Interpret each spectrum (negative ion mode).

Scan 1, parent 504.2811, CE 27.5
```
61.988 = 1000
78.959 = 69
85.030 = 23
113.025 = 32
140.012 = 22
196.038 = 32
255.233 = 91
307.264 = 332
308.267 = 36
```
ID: Formula candidates: C24H42NO10- (score 0.82, explains 82%). Under C24H42NO10-: assigned ions: 307.264 C20H35O2-, 255.233 C16H31O2-.

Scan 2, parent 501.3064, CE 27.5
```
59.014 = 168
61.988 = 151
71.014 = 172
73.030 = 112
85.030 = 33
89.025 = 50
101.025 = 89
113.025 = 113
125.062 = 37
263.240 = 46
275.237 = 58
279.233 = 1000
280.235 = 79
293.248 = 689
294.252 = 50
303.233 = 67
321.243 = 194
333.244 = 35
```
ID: Precursor loses C6H12O6 to 321.243. Fragment formulas: 321.243 C20H33O3-, 293.248 C19H33O2-, 279.233 C18H31O2-, 113.025 C5H5O3-, 71.014 C3H3O2-, 59.014 C2H3O2-. Best ion formula, uncertain: C26H45O9-. Estimated probability 0.83.

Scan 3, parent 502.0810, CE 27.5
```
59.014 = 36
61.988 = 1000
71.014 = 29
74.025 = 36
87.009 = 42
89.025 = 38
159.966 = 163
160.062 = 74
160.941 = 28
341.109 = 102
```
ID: Formula candidates: C23H20NO10S- (score 0.37, explains 96%).

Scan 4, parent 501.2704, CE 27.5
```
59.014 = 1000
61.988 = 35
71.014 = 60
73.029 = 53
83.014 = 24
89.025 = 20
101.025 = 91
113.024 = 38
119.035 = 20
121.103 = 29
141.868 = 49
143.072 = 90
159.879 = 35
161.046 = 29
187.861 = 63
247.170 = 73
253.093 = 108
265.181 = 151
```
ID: Small ions: 143.072 C7H11O3-, 101.025 C4H5O3-, 73.029 C3H5O2-, 71.014 C3H3O2-, 59.014 C2H3O2-. Formula candidates: C25H41O10- (score 0.83, explains 81%).

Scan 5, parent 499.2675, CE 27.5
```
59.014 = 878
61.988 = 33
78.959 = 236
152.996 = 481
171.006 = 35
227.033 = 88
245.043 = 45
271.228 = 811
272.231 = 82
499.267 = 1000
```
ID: Fragments: 271.228 C16H31O3-, 152.996 C3H6O5P-, 59.014 C2H3O2-. Tentatively the lipid LPG 16:0;O (C22H45O10P, [M-H]-). Estimated probability 0.68.

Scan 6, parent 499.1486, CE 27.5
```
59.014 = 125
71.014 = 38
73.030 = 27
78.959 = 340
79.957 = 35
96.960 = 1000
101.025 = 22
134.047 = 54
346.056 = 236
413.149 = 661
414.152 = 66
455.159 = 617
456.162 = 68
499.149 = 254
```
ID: Precursor loses CO2 to 455.159, C3H2O3 to 413.149. Small ions: 134.047 C5H4N5-, 59.014 C2H3O2-.

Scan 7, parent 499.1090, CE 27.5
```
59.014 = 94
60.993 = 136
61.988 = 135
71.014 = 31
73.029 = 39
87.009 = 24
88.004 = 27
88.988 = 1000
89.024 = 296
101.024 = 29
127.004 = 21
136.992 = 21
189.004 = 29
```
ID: Small ions: 89.024 C3H5O3-, 59.014 C2H3O2-. Commonly read as 89.024 (lactate), though other structures fit. Formula candidates: C15H24N4O13P- (score 0.09, explains 95%).

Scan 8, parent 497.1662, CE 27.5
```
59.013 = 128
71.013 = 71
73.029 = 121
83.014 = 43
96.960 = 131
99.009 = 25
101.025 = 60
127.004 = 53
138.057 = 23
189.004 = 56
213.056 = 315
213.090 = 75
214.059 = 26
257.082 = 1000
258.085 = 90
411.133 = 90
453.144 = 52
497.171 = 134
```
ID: Fragments: 257.082 C15H13O4-, 213.056 C13H9O3-, 73.029 C3H5O2-, 59.013 C2H3O2-. Ion C23H29O12-, likely [M-H]- of C23H30O12; structure open. Estimated probability 0.74.

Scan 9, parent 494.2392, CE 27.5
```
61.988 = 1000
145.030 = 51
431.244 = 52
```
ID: Formula candidates: C25H36NO9- (score 0.90, explains 100%); C26H40NO4S2- (score 0.08, explains 100%).

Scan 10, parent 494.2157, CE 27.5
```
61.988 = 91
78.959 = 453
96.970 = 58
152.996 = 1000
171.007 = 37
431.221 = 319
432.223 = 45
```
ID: Main product ions: 152.996 C3H6O5P-, 96.970 H2O4P-, 78.959 O3P-. Ion C21H37NO10P-, likely [M-H]- of C21H38NO10P; structure open. Estimated probability 0.83.

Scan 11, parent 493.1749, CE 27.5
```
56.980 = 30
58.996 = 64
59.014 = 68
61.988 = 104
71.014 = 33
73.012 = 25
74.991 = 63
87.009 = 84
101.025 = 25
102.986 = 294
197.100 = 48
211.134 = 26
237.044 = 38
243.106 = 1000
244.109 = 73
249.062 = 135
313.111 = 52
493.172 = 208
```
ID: Fragments: 249.062 C9H13O8-, 243.106 C12H19O3S-, 102.986 C3H3O2S-, 87.009 C3H3O3-. Best ion formula, uncertain: C21H33O11S-. Estimated probability 0.80.

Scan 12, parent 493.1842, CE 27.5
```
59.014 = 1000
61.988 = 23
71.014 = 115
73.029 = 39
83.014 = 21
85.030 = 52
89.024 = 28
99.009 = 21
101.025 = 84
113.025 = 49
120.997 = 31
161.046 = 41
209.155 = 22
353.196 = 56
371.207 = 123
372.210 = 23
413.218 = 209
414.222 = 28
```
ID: Peaks explained: 413.218 C21H33O8-, 371.207 C19H31O7-, 353.196 C19H29O6-, 101.025 C4H5O3-, 71.014 C3H3O2-, 59.014 C2H3O2-. Best ion formula, uncertain: C22H34ClO10-. Estimated probability 0.66.
Structure candidates for C22H34O10 [M+Cl]-, most likely first: CC1=CC(=O)CC(C)(C)C1CCC(C)OC1OC(COC(=O)CC(=O)O)C(O)C(O)C1O, p=0.18 | none of these, p=0.82

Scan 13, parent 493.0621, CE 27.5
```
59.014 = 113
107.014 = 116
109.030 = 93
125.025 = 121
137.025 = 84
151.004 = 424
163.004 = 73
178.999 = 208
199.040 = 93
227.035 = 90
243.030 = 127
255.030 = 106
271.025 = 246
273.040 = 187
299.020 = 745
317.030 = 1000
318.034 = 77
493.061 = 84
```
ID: Precursor loses C6H8O6 to 317.030. Main product ions: 317.030 C15H9O8-, 273.040 C14H9O6-, 243.030 C13H7O5-, 125.025 C6H5O3-, 109.030 C6H5O2-, 59.014 C2H3O2-. Tentatively Myricetin 3-glucuronide, O=C(O)C1OC(Oc2c(-c3cc(O)c(O)c(O)c3)oc3cc(O)cc(O)c3c2=O)C(O)C(O)C1O or a related isomer (C21H18O14, [M-H]-). Class: Flavonoids. Estimated probability 0.51.

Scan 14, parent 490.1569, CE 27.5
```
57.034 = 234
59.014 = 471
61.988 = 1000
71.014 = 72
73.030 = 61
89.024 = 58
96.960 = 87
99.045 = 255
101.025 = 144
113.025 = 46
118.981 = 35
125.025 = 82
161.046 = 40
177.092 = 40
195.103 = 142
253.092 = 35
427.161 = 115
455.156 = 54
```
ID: Small ions: 125.025 C6H5O3-, 101.025 C4H5O3-, 99.045 C5H7O2-, 89.024 C3H5O3-, 73.030 C3H5O2-, 71.014 C3H3O2-, 59.014 C2H3O2-, 57.034 C3H5O-.

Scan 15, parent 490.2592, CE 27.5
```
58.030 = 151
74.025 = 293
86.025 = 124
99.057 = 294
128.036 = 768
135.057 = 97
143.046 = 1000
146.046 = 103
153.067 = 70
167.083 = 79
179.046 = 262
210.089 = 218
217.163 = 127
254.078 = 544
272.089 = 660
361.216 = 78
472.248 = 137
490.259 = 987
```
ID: Formula candidates: C22H40N3O7S- (score 0.63, explains 100%). If right, neutral C22H41N3O7S, [M-H]-. Under C22H40N3O7S-: peaks explained: 272.089 C10H14N3O6-, 254.078 C10H12N3O5-, 143.046 C5H7N2O3-, 128.036 C5H6NO3-, 99.057 C4H7N2O-, 74.025 C2H4NO2-.

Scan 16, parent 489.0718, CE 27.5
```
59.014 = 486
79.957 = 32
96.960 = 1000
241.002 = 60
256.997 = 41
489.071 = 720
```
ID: Small ions: 59.014 C2H3O2-. Formula candidates: C19H21O13S- (score 0.35, explains 89%); C20H17N4O9S- (score 0.10, explains 89%).

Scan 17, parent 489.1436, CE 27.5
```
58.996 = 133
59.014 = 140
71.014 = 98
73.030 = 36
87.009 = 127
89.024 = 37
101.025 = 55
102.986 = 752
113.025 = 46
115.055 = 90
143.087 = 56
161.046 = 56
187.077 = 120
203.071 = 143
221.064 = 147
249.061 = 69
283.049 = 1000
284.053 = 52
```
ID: Small ions: 143.087 C11H11-, 115.055 C9H7-, 101.025 C4H5O3-, 87.009 C3H3O3-, 71.014 C3H3O2-, 59.014 C2H3O2-. Formula candidates: C21H29O11S- (score 0.87, explains 100%).

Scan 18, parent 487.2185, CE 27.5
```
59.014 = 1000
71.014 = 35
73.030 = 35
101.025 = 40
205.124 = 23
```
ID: Best ion formula, uncertain: C23H35O11-. Estimated probability 0.83.

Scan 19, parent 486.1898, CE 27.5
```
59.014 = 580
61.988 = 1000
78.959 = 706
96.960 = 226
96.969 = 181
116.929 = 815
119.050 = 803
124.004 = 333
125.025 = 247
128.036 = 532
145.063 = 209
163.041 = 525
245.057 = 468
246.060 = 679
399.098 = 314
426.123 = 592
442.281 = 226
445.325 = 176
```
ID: Small ions: 145.063 C5H9N2O3-, 128.036 C5H6NO3-, 125.025 C6H5O3-, 59.014 C2H3O2-.

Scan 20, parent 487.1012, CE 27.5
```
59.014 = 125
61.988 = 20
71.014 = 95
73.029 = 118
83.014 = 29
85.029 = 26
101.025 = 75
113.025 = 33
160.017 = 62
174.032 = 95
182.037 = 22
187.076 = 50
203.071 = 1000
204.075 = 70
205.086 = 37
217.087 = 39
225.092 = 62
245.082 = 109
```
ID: Best ion formula, uncertain: C21H24ClO11-. Estimated probability 0.56.

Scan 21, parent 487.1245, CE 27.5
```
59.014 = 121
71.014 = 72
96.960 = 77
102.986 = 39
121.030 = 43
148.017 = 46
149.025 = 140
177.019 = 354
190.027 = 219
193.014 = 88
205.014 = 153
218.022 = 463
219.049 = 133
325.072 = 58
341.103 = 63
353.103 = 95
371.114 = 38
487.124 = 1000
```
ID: Precursor loses C6H10O5 to 325.072. Assigned ions: 177.019 C9H5O4-, 149.025 C8H5O3-, 59.014 C2H3O2-. Best ion formula, uncertain: C24H23O11-. Estimated probability 0.79.

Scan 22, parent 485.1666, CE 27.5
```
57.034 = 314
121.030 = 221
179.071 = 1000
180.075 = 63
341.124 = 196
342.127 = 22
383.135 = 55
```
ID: Fragment formulas: 179.071 C10H11O3-, 121.030 C7H5O2-, 57.034 C3H5O-. Best ion formula, uncertain: C22H29O12-. Estimated probability 0.81.

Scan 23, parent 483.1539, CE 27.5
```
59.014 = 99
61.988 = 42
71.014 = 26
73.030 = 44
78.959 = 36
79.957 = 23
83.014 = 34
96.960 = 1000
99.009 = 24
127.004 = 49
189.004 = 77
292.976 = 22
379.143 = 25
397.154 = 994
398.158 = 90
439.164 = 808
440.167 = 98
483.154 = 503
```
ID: Precursor loses CO2 to 439.164, C3H2O3 to 397.154. Small ions: 59.014 C2H3O2-. Formula candidates: C19H31O12S- (score 0.19, explains 86%).

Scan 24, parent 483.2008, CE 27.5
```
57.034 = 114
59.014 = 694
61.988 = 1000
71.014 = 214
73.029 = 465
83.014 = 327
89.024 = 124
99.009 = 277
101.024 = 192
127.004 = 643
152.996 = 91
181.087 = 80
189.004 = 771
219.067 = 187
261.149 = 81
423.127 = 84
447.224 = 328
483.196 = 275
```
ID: Small ions: 127.004 C5H3O4-, 101.024 C4H5O3-, 99.009 C4H3O3-, 89.024 C3H5O3-, 83.014 C4H3O2-, 73.029 C3H5O2-, 71.014 C3H3O2-, 59.014 C2H3O2-.

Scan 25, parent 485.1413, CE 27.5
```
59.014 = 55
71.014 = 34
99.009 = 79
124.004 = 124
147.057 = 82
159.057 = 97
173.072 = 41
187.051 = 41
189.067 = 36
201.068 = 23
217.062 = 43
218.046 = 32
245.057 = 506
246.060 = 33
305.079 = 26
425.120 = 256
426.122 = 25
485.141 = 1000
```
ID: Formula candidates: C20H25N2O12- (score 0.56, explains 97%); C21H29N2O7S2- (score 0.08, explains 97%). If right, neutral C20H26N2O12, [M-H]-. Under C20H25N2O12-: peaks explained: 425.120 C18H21N2O10-, 245.057 C12H9N2O4-, 159.057 C9H7N2O-.

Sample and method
Study organism: Coriandrum sativum
MS platform: Q Exactive
Dataset: Reference metabolome of Coriandrum sativum, several tissues, redundant spectra removed
